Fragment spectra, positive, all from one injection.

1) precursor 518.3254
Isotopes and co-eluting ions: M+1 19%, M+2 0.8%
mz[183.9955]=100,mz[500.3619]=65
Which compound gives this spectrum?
A weak lead: LPC 18:3, C26H48NO7P, [M+H]+. A better scan would help confirm this. Observed at 76.6 min. Energy setting: 35.

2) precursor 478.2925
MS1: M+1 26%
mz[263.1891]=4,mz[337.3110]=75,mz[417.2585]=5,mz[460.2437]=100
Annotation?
Best ion formula, uncertain: C23H45NO7P+. A better scan would help confirm this. Much of the strong signal is not assigned to this ion. Observed at 79.6 min. Energy setting: 35.

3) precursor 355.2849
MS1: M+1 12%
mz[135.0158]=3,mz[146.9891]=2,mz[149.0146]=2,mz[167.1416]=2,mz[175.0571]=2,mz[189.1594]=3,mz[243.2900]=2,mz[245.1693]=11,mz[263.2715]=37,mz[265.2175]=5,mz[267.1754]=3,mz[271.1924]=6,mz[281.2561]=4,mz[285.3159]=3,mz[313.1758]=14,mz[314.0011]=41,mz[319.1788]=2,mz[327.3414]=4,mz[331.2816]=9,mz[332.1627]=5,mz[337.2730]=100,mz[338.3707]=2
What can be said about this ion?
Best ion formula, uncertain: C21H39O4+. Observed at 77.3 min. Energy setting: 35.

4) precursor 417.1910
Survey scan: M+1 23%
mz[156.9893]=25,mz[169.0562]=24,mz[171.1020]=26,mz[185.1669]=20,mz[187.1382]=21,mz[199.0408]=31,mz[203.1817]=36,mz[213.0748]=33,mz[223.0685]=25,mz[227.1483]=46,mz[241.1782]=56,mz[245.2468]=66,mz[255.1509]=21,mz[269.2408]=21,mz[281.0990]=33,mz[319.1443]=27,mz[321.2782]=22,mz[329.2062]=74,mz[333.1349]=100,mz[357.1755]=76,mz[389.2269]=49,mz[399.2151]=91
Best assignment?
No confident match or formula. Observed at 76.4 min. Energy setting: 35.

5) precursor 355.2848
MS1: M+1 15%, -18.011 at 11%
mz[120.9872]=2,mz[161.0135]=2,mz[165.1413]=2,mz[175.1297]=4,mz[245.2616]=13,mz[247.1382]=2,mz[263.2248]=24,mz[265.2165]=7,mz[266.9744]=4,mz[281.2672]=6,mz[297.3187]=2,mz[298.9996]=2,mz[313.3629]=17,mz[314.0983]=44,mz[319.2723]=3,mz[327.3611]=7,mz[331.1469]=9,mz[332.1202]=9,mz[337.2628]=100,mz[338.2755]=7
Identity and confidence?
Best ion formula, uncertain: C21H39O4+. A better scan would help confirm this. Much of the strong signal is not assigned to this ion. Observed at 77.4 min. Energy setting: 35.

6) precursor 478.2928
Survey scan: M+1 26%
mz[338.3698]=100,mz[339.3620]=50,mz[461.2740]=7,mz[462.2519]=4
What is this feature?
Best ion formula, uncertain: C23H45NO7P+. A better scan would help confirm this. Much of the strong signal is not assigned to this ion. Observed at 78.0 min. Energy setting: 35.

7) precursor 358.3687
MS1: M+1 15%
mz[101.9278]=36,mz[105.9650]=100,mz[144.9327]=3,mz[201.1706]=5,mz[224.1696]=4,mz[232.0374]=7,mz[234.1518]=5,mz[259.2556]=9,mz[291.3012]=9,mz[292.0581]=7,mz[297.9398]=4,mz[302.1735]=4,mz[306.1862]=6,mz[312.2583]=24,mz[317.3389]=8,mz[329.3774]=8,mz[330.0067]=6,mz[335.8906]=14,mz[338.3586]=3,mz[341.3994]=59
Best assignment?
The ion is C22H48NO2+. A better scan would help confirm this. Much of the strong signal is not assigned to this ion. Observed at 79.3 min. Energy setting: 35.

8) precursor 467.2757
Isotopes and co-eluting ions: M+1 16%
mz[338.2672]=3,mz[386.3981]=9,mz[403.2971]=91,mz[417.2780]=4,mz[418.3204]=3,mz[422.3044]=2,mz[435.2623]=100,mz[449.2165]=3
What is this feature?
Formula candidates: C24H39N2O7+ (score 0.20, explains 58%). Observed at 79.0 min. Energy setting: 35.

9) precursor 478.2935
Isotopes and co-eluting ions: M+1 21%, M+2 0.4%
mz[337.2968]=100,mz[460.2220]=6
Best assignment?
A weak lead: LPE 18:2, C23H44NO7P, [M+H]+. A better scan would help confirm this. Observed at 77.8 min. Energy setting: 35.

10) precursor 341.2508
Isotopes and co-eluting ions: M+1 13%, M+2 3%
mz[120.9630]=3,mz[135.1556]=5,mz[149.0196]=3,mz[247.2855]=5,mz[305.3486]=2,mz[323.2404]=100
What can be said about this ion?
Mass differences fit H2O to 323.2404. Formula candidates: C20H37O2S+ (score 0.16, explains 29%). Observed at 77.6 min. Energy setting: 35.

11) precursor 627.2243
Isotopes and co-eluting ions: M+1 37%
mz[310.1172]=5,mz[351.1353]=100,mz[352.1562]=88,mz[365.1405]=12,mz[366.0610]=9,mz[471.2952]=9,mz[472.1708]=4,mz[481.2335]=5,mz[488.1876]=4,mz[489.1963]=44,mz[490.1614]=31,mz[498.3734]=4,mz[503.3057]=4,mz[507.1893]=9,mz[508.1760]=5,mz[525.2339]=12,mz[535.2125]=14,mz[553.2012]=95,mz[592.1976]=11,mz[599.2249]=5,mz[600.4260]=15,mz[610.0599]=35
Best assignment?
Formula candidates: C32H34F3N4O4S+ (score 0.22, explains 83%). Observed at 78.0 min. Energy setting: 35.

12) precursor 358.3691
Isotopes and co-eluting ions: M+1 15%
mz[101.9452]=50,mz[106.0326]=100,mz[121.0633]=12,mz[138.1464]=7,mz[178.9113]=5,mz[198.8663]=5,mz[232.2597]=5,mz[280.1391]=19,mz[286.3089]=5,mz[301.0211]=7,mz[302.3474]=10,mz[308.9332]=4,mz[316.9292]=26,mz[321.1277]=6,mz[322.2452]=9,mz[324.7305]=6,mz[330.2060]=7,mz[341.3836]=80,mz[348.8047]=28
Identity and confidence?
Best ion formula, uncertain: C22H48NO2+. A better scan would help confirm this. Much of the strong signal is not assigned to this ion. Observed at 79.4 min. Energy setting: 35.

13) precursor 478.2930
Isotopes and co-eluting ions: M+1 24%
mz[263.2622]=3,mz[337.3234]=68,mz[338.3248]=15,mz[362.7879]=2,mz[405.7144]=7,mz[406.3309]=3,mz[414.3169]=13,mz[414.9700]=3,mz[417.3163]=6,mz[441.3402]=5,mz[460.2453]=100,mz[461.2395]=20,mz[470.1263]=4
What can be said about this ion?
Best ion formula, uncertain: C23H45NO7P+. A better scan would help confirm this. Much of the strong signal is not assigned to this ion. Observed at 79.7 min. Energy setting: 35.

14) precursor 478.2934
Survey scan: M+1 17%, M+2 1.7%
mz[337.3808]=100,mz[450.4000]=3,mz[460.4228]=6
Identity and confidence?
Best ion formula, uncertain: C23H45NO7P+. A better scan would help confirm this. Much of the strong signal is not assigned to this ion. Observed at 77.8 min. Energy setting: 35.

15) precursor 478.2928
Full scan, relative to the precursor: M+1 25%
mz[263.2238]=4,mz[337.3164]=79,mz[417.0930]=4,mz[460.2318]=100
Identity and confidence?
Best ion formula, uncertain: C23H45NO7P+. A better scan would help confirm this. Much of the strong signal is not assigned to this ion. Observed at 79.6 min. Energy setting: 35.

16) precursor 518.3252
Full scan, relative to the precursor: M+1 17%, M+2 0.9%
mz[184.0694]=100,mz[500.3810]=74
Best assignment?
Best ion formula, uncertain: C26H49NO7P+. A better scan would help confirm this. Observed at 76.5 min. Energy setting: 35.

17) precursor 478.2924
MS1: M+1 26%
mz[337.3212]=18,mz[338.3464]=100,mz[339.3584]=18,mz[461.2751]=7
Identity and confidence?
Best ion formula, uncertain: C23H45NO7P+. A better scan would help confirm this. Much of the strong signal is not assigned to this ion. Observed at 78.0 min. Energy setting: 35.

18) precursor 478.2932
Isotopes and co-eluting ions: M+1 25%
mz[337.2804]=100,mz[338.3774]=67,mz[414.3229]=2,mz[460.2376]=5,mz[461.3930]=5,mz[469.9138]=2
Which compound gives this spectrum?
Best ion formula, uncertain: C23H45NO7P+. Observed at 77.8 min. Energy setting: 35.

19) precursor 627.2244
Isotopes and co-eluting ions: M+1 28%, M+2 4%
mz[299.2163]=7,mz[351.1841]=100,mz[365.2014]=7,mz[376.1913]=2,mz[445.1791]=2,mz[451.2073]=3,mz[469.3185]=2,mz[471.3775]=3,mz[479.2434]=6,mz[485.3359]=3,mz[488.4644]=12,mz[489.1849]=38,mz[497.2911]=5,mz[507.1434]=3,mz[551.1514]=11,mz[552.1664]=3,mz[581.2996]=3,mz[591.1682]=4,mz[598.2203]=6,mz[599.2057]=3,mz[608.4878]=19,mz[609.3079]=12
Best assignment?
Formula candidates: C32H34F3N4O4S+ (score 0.22, explains 62%). Observed at 77.9 min. Energy setting: 35.

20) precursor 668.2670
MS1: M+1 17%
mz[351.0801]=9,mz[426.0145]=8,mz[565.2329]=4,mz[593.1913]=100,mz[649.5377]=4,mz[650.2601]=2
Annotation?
Formula candidates: C35H42NO12+ (score 0.13, explains 69%). Observed at 77.2 min. Energy setting: 35.

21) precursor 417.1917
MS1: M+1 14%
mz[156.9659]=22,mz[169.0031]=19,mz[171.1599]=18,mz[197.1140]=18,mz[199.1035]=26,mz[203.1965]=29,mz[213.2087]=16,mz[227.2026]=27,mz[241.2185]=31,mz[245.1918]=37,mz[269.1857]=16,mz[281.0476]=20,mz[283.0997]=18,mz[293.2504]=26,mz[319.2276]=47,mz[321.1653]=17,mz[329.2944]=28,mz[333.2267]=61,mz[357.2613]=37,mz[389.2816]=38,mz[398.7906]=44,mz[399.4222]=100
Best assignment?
Unassigned. Observed at 76.7 min. Energy setting: 35.

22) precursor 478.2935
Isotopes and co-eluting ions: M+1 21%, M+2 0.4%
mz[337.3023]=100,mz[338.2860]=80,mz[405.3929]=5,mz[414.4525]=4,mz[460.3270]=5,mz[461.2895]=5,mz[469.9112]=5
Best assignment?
Best ion formula, uncertain: C23H45NO7P+. A better scan would help confirm this. Observed at 77.8 min. Energy setting: 35.

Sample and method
Listed for the study as a whole: Petroselinum crispum, blank sample
MS platform: LTQ-FT (Thermo Fisher Scientific)
Run details: treatment: cultivation shelf grown, 34S labeled; organism: Petroselinum crispum; tissue: root; cultivar: Paramount
Project: LC-MS analysis of parsley
